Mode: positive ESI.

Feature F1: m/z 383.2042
strong (>30%): 365.288 383.203 [C18H32NaO7+ (precursor)]
medium (5-30%): 81.070 [C6H9+] 85.065 [C5H9O+] 93.070 [C7H9+] 95.086 [C7H11+] 105.034 [C7H5O+] 105.070 [C8H9+] 107.086 [C8H11+] 109.101 [C8H13+] 119.085 [C9H11+] 121.101 [C9H13+] 123.117 [C9H15+] 135.080 [C9H11O+] 135.117 [C10H15+] 147.117 [C11H15+] 149.132 [C11H17+] 154.122 163.075 [C10H11O2+] 187.112 [C13H15O+] 188.116 327.141 [C14H24NaO7+ (C4H8 lost)]
-> Tentative composition C18H32NaO7+. A better scan would help confirm this. Estimated probability 0.86. RT 638 s.

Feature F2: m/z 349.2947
strong (>30%): 85.101 [C6H13+] 89.060
medium (5-30%): 83.086 [C6H11+] 87.044 [C4H7O2+] 87.081 [C5H11O+] 103.075 [C5H11O2+] 131.107 [C7H15O2+] 133.086
weak (<5%): 81.070 [C6H9+] 85.065 95.086 [C7H11+] 97.101 [C7H13+] 99.117 [C7H15+] 107.070 [C4H11O3+] 107.085 109.101 [C8H13+] 141.164 147.101 [C7H15O3+] 229.217 [C14H29O2+] 243.231 [C15H31O2+] 308.213 331.209
-> C19H41O5+; most likely C19H40O5 as [M+H]+. No structure assigned. Class: Organooxygen compounds. Estimated probability 0.96. RT 642 s.
Candidates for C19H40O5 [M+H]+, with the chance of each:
- CCCCCCCCCCOCCOCCOCCOCC(C)O (in silico), p=0.08
- CCCCCCCCCCOCC(C)OCCOCCOCCO (in silico), p=0.03
- CCCCCCCCCCOCCOCCOCCOCCCO (in silico), p=0.03
- other, p=0.86

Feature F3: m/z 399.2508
strong (>30%): 199.073 [C6H16O5P+] 299.162 [C12H28O6P+ (*OP(=O)(OCCOCCCC)OCCOCCCC)]
medium (5-30%): 81.070 [C6H9+] 83.086 [C6H11+] 85.065 [C5H9O+] 93.070 [C7H9+] 95.086 [C7H11+] 98.984 [H4O4P+] 101.096 [C6H13O+ (*CCOCCCC)] 105.033 [C7H5O+] 107.086 [C8H11+] 109.101 [C8H13+] 121.101 [C9H13+] 123.117 [C9H15+] 143.010 [C2H8O5P+] 153.092 [C9H13O2+] 163.075 [C10H11O2+] 201.149 [C11H21O3+] 202.152 354.244 381.284 399.251 [C18H40O7P+ (precursor)]
-> [M+H]+ of C18H39O7P, probably Tri(butoxyethyl)phosphate, CCCCOCCOP(=O)(OCCOCCCC)OCCOCCCC. Estimated probability 0.78. RT 637 s.
Candidates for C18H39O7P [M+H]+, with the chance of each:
- Tri(butoxyethyl)phosphate, CCCCOCCOP(=O)(OCCOCCCC)OCCOCCCC, p=0.78
- other, p=0.22

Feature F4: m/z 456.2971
strong (>30%): 199.133 [C11H19O3+]
medium (5-30%): 89.060 93.070 [C7H9+] 105.070 [C8H9+] 107.086 [C8H11+] 109.101 [C8H13+] 133.065 [C9H9O+] 135.080 [C9H11O+] 151.075 [C9H11O2+] 159.081 [C11H11O+] 161.096 [C11H13O+] 163.075 [C10H11O2+] 165.091 [C10H13O2+] 173.117 [C9H17O3+] 191.107 [C12H15O2+] 333.206
weak (<5%): 83.049 [C5H7O+] 95.086 [C7H11+] 147.080 149.096 151.112 [C10H15O+] 155.107
-> Tentative composition C24H42NO7+. A better scan would help confirm this. Estimated probability 0.68. RT 638 s.

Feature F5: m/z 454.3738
strong (>30%): 85.101 [C6H13+] 89.060 [C4H9O2+] 229.216 [C14H29O2+]
medium (5-30%): 83.086 [C6H11+] 87.044 [C4H7O2+] 117.091 [C6H13O2+] 131.107 [C7H15O2+] 133.086 [C6H13O3+] 141.164 [C10H21+] 177.112 [C8H17O4+] 185.190 [C12H25O+] 191.128 [C9H19O4+] 273.242 437.347 [C23H49O7+ (NH3 lost)]
weak (<5%): 97.101 99.117 [C7H15+] 103.075 [C5H11O2+] 147.102 151.096 154.123 163.075 171.174 [C11H23O+]
-> Tentatively CCCCCCCCCCCOCCOCCOCCOCCOCCOCCO or a related isomer (C23H48O7, [M+NH4]+). Class: Organooxygen compounds. Estimated probability 0.51. RT 637 s.

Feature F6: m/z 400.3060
strong (>30%): 229.180 [C13H25O3+]
medium (5-30%): 81.070 [C6H9+] 85.101 [C6H13+] 89.060 93.070 [C7H9+] 95.086 [C7H11+] 107.086 [C8H11+] 109.101 [C8H13+] 121.065 [C8H9O+] 165.091 [C10H13O2+] 177.164 [C13H21+] 199.073 200.076 201.148 [C11H21O3+] 205.158 [C14H21O+] 249.185 271.154 [C14H23O5+] 311.294 [C20H39O2+ (C2H3NO3 lost)] 355.267
weak (<5%): 83.086 [C6H11+] 85.065 [C5H9O+] 121.101 [C9H13+]
-> C22H42NO5+; most likely C22H38O5 as [M+NH4]+. No structure assigned. Estimated probability 0.83. RT 635 s.

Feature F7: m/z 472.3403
strong (>30%): 81.070 [C6H9+] 85.065 [C5H9O+] 91.054 [C7H7+] 93.070 [C7H9+] 95.049 [C6H7O+] 95.086 [C7H11+] 105.070 [C8H9+] 107.086 [C8H11+] 109.065 [C7H9O+] 109.101 [C8H13+] 111.081 [C7H11O+] 121.101 [C9H13+] 123.081 [C8H11O+] 123.117 [C9H15+] 131.086 [C10H11+] 135.080 [C9H11O+] 149.060 [C9H9O2+] 149.096 [C10H13O+] 153.091 [C9H13O2+] 163.076 [C10H11O2+] 167.107 [C10H15O2+] 209.117 [C12H17O3+]
-> Tentative composition C27H47NNaO4+. Another ion of the same compound would help confirm this. Estimated probability 0.70. RT 632 s.

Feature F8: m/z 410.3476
strong (>30%): 85.101 [C6H13+] 89.060
medium (5-30%): 83.086 [C6H11+] 87.044 [C4H7O2+] 87.081 [C5H11O+] 99.117 [C7H15+] 103.075 [C5H11O2+] 117.091 [C6H13O2+] 131.107 [C7H15O2+] 133.086 141.164 [C10H21+] 185.190 [C12H25O+] 227.200 229.217 273.243 393.321 [C21H45O6+ (NH3 lost)]
weak (<5%): 147.102 [C7H15O3+] 149.023 163.075 228.204 243.232 287.258
-> Tentatively 2-[2-[2-[2-(2-undecoxyethoxy)ethoxy]ethoxy]ethoxy]ethanol, CCCCCCCCCCCOCCOCCOCCOCCOCCO or a related isomer (C21H44O6, [M+NH4]+). Class: Organooxygen compounds. Estimated probability 0.51. RT 639 s.

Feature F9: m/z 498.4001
strong (>30%): 85.101 [C6H13+] 89.060 [C4H9O2+] 133.086 [C6H13O3+] 229.216 [C14H29O2+]
medium (5-30%): 81.070 [C6H9+] 83.086 [C6H11+] 87.044 [C4H7O2+] 105.034 [C7H5O+] 107.086 [C8H11+] 113.132 [C8H17+] 117.091 [C6H13O2+] 159.117 [C12H15+] 163.075 [C10H11O2+] 171.174 [C11H23O+] 177.112 [C8H17O4+] 195.123 [C8H19O5+] 199.149 [C15H19+] 217.159 [C15H21O+] 253.165 [C11H25O6+] 271.147 273.243 [C16H33O3+] 481.374 [C25H53O8+ (NH3 lost)]
-> Tentatively CCCCCCCCCCCOCCOCCOCCOCCOCCOCCOCCO or a related isomer (C25H52O8, [M+NH4]+). Class: Organooxygen compounds. Estimated probability 0.51. RT 636 s.

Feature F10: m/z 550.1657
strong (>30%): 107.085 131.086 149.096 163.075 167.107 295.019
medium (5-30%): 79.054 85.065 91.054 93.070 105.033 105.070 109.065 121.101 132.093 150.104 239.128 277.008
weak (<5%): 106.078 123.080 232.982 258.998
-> Small ions: 167.107 C10H15O2+, 149.096 C10H13O+, 131.086 C10H11+, 121.101 C9H13+, 109.065 C7H9O+, 107.085 C8H11+, 105.070 C8H9+, 93.070 C7H9+, 91.054 C7H7+, 85.065 C5H9O+, 79.054 C6H7+. No confident formula. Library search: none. RT 639 s.

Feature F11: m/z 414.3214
strong (>30%): 229.180 [C13H25O3+]
medium (5-30%): 85.101 [C6H13+] 95.049 [C6H7O+] 113.060 [C6H9O2+] 221.154 [C14H21O2+] 239.164 [C14H23O3+] 243.196 [C14H27O3+]
weak (<5%): 81.070 [C6H9+] 85.065 [C5H9O+] 93.070 95.086 [C7H11+] 103.075 107.085 109.101 [C8H13+] 117.055 121.101 [C9H13+] 123.117 153.091 155.143 203.143 235.169 356.248
-> Tentative composition C23H44NO5+. Estimated probability 0.85. RT 639 s.

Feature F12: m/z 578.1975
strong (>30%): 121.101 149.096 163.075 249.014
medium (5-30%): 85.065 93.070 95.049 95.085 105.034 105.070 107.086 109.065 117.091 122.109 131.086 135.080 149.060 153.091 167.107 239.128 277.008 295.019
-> Small ions: 167.107 C10H15O2+, 153.091 C9H13O2+, 149.096 C10H13O+, 135.080 C9H11O+, 131.086 C10H11+, 121.101 C9H13+, 117.091 C6H13O2+, 109.065 C7H9O+, 107.086 C8H11+, 105.070 C8H9+, 95.085 C7H11+, 95.049 C6H7O+, 93.070 C7H9+, 85.065 C5H9O+. Tentative formulas, best first: C22H38NNaO13P+ 0.25. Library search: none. RT 635 s.

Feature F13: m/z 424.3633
strong (>30%): 85.101 [C6H13+] 89.060 133.086 239.149 [C10H23O6+] 407.337 [C22H47O6+ (NH3 lost)]
medium (5-30%): 97.101 [C7H13+] 151.097 [C6H15O4+] 177.112 195.123 [C8H19O5+]
weak (<5%): 83.086 87.044 95.086 99.117 107.070 111.117 [C8H15+] 113.133 117.091 153.091 210.185 227.201 257.248 301.274
-> Likely Laureth-5, CCCCCCCCCCCCOCCOCCOCCOCCOCCO or a close isomer (C22H46O6, [M+NH4]+). Class: Organooxygen compounds. Estimated probability 0.82. RT 643 s.
Candidates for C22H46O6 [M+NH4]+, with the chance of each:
- Laureth-5, CCCCCCCCCCCCOCCOCCOCCOCCOCCO, p=0.82
- other, p=0.18

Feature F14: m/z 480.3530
strong (>30%): 107.086 [C8H11+] 109.101 [C8H13+] 149.060 [C9H9O2+] 154.123 [C9H16NO+] 163.075 [C10H11O2+] 172.133 [C9H18NO2+] 227.201 [C14H27O2+]
medium (5-30%): 81.070 [C6H9+] 85.065 [C5H9O+] 89.060 [C4H9O2+] 93.070 [C7H9+] 95.086 [C7H11+] 105.034 [C7H5O+] 121.101 [C9H13+] 123.117 [C9H15+] 139.112 [C9H15O+] 149.096 [C10H13O+] 151.112 [C10H15O+] 167.107 [C10H15O2+] 207.138 [C13H19O2+] 235.169 [C15H23O2+] 253.180 [C15H25O3+]
-> Tentative composition C24H50NO8+. Another ion of the same compound would help confirm this. Estimated probability 0.62. RT 641 s.

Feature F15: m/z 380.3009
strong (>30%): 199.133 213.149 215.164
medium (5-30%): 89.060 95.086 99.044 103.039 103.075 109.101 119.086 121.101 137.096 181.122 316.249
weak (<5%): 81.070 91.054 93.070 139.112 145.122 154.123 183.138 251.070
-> C19H42NO6+; most likely C19H38O6 as [M+NH4]+. No structure assigned. Some main peaks are unassigned, so the spectrum may be mixed. RT 632 s.

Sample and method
Source given for the study: environmental samples
Mass spectrometer: Q Exactive
Study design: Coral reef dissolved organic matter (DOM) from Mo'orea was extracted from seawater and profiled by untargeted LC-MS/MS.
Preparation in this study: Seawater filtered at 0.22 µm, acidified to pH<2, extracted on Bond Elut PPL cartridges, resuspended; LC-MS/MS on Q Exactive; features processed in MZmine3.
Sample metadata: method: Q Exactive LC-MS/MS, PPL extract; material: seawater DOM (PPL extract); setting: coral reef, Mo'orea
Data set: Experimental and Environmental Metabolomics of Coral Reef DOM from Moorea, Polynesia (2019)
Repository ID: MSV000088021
